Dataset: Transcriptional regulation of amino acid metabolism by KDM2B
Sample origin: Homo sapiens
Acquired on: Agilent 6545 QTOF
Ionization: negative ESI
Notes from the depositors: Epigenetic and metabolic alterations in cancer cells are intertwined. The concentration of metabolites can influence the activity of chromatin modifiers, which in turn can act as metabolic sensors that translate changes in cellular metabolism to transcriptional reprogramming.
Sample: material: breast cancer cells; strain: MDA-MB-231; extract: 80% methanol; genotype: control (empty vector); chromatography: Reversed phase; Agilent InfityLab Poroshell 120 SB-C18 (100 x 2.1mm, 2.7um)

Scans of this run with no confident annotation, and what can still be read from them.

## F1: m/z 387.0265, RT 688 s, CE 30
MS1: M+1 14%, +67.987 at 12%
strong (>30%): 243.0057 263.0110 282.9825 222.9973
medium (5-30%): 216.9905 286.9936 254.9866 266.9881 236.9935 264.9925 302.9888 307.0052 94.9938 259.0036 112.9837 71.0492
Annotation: Tentative formulas, best first: C15H10F3N2O5S- (score 0.69, explains 96%). If right, neutral C15H11F3N2O5S, [M-H]-. Assuming C15H10F3N2O5S-: main product ions: 307.0052 C14H8FO5S-, 112.9837 C2F3O2-, 71.0492 C4H7O-.

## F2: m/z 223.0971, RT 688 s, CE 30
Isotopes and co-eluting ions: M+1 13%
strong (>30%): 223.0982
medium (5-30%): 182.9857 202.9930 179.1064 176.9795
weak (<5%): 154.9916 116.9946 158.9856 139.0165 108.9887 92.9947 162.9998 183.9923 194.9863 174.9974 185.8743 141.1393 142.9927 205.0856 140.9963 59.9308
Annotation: Neutral losses: CO2 to 179.1064.

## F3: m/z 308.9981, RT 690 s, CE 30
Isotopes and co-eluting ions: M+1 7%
strong (>30%): 204.9885 224.9947 [C6H3F5NaO2-]
medium (5-30%): 70.0518 245.0014 248.9985 [C4H4F7O4-] 90.9847 268.9818 288.9915 228.9902 308.9945 [C7H5F7NaO4- precursor] 182.9880 [C3HF6O2-] 178.9655 240.9883 [C6H3F5NaO3-]
weak (<5%): 175.0194 242.9878 [C5H2F7O3-] 180.9900 [C6HF4O2-] 125.9966 155.9421
Annotation: Ion C7H5F7NaO4-, likely [M-H+HCOONa]- of C6H5F7O2; structure open. This ion alone may not settle the call. Confidence 0.73.

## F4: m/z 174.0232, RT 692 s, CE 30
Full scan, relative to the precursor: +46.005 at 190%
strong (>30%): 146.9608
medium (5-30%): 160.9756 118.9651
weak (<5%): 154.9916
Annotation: Likely inorganic or metal-containing ion. Confidence 0.80.

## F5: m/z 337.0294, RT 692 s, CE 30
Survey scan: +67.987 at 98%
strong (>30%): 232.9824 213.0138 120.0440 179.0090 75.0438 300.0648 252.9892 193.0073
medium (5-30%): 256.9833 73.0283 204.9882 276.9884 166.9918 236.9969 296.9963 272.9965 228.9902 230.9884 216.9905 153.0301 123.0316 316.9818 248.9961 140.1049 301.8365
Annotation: No confident match or formula.

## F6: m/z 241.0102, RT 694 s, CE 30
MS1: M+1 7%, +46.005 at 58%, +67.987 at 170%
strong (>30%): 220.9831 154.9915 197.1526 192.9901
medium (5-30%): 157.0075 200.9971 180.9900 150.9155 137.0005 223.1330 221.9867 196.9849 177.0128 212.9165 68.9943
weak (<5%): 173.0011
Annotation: Tentative composition C6H4F7O2-.

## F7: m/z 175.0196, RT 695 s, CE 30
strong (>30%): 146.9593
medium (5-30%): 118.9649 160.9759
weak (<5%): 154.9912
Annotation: Likely inorganic or metal-containing ion. Confidence 0.80.

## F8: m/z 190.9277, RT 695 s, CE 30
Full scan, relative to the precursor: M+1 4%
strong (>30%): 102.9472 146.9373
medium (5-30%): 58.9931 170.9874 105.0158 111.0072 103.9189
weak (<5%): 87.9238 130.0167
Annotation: Likely inorganic or metal-containing ion. Confidence 0.80.

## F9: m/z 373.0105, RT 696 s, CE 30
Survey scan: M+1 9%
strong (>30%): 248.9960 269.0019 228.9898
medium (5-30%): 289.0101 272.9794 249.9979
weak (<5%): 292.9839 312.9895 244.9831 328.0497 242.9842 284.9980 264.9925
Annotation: Likely metal adduct ion. Confidence 0.55.

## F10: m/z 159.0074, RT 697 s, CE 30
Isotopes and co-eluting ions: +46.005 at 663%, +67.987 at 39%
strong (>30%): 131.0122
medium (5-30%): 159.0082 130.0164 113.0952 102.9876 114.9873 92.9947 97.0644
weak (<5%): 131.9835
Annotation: Ion C9H3O3-, likely [M-H]- of C9H4O3; structure open. Confidence 0.83.

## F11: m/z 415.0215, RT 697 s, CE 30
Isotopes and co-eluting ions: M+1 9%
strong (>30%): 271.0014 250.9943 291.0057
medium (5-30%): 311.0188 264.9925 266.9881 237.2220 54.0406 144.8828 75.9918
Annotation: Tentative formulas, best first: C16H10F3N2O6S- (score 0.20, explains 73%).

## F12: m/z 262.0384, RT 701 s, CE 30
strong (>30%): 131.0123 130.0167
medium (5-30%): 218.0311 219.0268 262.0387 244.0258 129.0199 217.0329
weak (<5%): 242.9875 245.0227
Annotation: Likely metal adduct ion. Confidence 0.60.

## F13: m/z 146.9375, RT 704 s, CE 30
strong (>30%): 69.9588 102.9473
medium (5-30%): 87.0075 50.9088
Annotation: Likely inorganic or metal-containing ion. Confidence 0.65.

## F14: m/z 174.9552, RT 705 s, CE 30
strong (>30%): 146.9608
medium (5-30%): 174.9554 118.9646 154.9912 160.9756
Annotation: Reads as calcium adduct ion (CaC3H3O6-). This scan alone may not settle the call. Confidence 0.85.

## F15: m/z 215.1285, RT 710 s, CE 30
strong (>30%): 153.1273 [C10H17O-] 194.9864
medium (5-30%): 166.9918 86.0085 171.1025
weak (<5%): 144.9904 154.1313 197.1187 185.8070 128.9949 161.9919 174.9996 103.0732 182.0920
Annotation: Ion C11H19O4-, likely [M-H]- of C11H20O4; structure open. Class: Fatty Acyls. Confidence 0.97.
Ranked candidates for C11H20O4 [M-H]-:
  Undecanedioic acid, O=C(O)CCCCCCCCCC(=O)O 0.30
  4,5-dimethylnonanedioic acid, CC(CCCC(=O)O)C(C)CCC(=O)O 0.03
  other 0.67

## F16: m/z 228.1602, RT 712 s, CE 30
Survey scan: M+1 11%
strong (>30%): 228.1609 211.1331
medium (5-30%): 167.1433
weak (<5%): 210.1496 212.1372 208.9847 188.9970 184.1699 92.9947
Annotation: Tentative formulas, best first: C12H22NO3- (score 0.93, explains 43%). If right, neutral C12H23NO3, [M-H]-. Assuming C12H22NO3-: main product ions: 211.1331 C12H19O3-, 184.1699 C11H22NO-, 167.1433 C11H19O-. Neutral losses: NH3 to 211.1331.
